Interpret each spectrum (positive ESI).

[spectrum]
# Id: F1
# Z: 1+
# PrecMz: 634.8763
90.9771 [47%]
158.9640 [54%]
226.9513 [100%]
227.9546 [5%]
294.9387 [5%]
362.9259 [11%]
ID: Likely inorganic or metal-containing ion. It comes off at 465 s.

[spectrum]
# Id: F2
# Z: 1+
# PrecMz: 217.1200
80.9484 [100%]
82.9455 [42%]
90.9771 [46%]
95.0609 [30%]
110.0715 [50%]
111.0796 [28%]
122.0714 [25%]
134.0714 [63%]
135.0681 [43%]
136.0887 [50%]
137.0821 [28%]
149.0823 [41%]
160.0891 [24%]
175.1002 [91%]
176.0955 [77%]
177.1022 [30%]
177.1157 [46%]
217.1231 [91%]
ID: Low-mass fragments fit 149.0823 C7H9N4+, 137.0821 C6H9N4+, 134.0714 C7H8N3+, 122.0714 C6H8N3+, 110.0715 C5H8N3+, 95.0609 C5H7N2+. Possible markers: 110.0715 (histidine immonium). It comes off at 458 s.

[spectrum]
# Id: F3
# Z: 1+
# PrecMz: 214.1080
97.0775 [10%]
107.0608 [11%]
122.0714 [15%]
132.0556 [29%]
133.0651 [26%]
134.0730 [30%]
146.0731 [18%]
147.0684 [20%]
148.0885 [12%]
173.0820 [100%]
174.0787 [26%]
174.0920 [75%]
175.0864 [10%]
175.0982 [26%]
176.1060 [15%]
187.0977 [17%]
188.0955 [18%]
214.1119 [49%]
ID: Ion formula C11H12N5+; adduct and structure open. A better scan would help confirm this. It comes off at 459 s.

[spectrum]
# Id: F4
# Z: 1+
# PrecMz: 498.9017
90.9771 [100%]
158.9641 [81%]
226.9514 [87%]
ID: Likely salt cluster ion: C7H3O10F6Na6+. It comes off at 464 s.

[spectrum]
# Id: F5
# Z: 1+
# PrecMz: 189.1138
104.0086 [4%]
107.0607 [63%] C6H7N2+
108.0641 [5%]
121.9732 [3%]
148.0869 [71%] C8H10N3+
149.0917 [6%]
189.1135 [100%] C10H13N4+ (precursor)
ID: Ion formula C10H13N4+; adduct and structure open. A better scan would help confirm this. It comes off at 465 s.

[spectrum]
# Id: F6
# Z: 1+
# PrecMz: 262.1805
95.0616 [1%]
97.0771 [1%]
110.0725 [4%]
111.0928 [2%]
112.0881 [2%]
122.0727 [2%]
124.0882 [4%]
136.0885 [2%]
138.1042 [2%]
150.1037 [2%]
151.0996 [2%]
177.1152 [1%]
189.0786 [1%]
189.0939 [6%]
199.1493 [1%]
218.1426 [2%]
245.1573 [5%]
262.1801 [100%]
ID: Tentative composition C16H24NO2+. It comes off at 464 s.

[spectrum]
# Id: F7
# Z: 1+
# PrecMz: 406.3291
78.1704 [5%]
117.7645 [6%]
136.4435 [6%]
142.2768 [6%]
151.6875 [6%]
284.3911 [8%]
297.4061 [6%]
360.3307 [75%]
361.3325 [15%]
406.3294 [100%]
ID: Tentative composition C23H45NNaO3+. A better scan would help confirm this. It comes off at 461 s.

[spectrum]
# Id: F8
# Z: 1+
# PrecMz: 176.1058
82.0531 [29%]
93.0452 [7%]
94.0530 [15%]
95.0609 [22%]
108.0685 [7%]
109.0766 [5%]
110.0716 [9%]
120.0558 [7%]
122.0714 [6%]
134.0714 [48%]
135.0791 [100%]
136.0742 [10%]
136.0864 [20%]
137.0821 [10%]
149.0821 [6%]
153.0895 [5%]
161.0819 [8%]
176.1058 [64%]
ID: Low-mass fragments fit 149.0821 C7H9N4+, 137.0821 C6H9N4+, 134.0714 C7H8N3+, 122.0714 C6H8N3+, 120.0558 C6H6N3+, 110.0716 C5H8N3+, 109.0766 C6H9N2+. It comes off at 462 s.

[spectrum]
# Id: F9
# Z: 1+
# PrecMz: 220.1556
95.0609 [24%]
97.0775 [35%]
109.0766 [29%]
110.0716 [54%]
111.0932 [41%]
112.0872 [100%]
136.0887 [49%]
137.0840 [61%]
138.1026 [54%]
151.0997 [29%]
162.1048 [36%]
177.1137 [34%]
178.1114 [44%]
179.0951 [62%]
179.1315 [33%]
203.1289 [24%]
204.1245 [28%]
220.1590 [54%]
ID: Losses from the precursor: NH3 to 203.1289. Low-mass fragments fit 138.1026 C7H12N3+, 112.0872 C5H10N3+, 110.0716 C5H8N3+, 109.0766 C6H9N2+, 95.0609 C5H7N2+. Possible markers: 110.0716 (histidine immonium). It comes off at 461 s.

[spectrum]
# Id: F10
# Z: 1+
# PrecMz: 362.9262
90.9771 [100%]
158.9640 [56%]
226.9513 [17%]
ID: Likely salt cluster ion: C5H5O10Na6+. It comes off at 465 s.

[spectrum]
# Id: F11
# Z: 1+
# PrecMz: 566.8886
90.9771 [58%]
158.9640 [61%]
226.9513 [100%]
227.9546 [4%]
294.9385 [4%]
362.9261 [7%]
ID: Likely inorganic or metal-containing ion. It comes off at 465 s.

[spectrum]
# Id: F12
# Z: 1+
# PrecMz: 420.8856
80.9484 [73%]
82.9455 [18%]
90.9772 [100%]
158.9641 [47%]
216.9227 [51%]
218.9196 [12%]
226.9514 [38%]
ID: Likely inorganic or metal-containing ion. It comes off at 465 s.

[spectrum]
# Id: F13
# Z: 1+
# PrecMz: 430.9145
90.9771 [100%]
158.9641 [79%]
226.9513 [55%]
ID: Likely salt cluster ion: C6H6O12Na7+. It comes off at 463 s.

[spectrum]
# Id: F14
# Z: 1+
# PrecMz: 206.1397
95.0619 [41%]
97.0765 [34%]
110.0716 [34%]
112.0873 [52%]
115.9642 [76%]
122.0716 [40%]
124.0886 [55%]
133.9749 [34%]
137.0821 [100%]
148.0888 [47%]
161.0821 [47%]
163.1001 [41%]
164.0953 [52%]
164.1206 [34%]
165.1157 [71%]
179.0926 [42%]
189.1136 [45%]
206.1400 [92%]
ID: Ion formula C10H16N5+; adduct and structure open. A better scan would help confirm this. It comes off at 458 s.

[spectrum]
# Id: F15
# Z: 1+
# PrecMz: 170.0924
83.0609 [41%] C4H7N2+
83.0861 [15%] C6H11+
85.0765 [20%] C4H9N2+
89.0715 [76%] C3H9N2O+
97.0765 [19%] C5H9N2+
98.0717 [44%] C4H8N3+
110.0718 [23%] C5H8N3+
111.0920 [70%] C6H11N2+
112.0885 [19%]
113.1076 [22%]
124.0871 [100%] C6H10N3+
125.0726 [13%]
126.1041 [16%]
128.0820 [17%] C5H10N3O+
130.0612 [97%] C4H8N3O2+
152.1202 [14%]
154.1337 [32%]
170.0959 [18%]
ID: Ion C7H12N3O2+, likely [M+H]+ of C7H11N3O2; structure open. It comes off at 461 s.

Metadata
Listed for the study as a whole: Homo sapiens, environmental samples
Acquired on: Orbitrap (Q-Exactive)
Preparation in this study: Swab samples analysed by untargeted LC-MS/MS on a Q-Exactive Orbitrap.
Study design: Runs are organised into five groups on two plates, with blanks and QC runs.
Sample metadata: material: swab
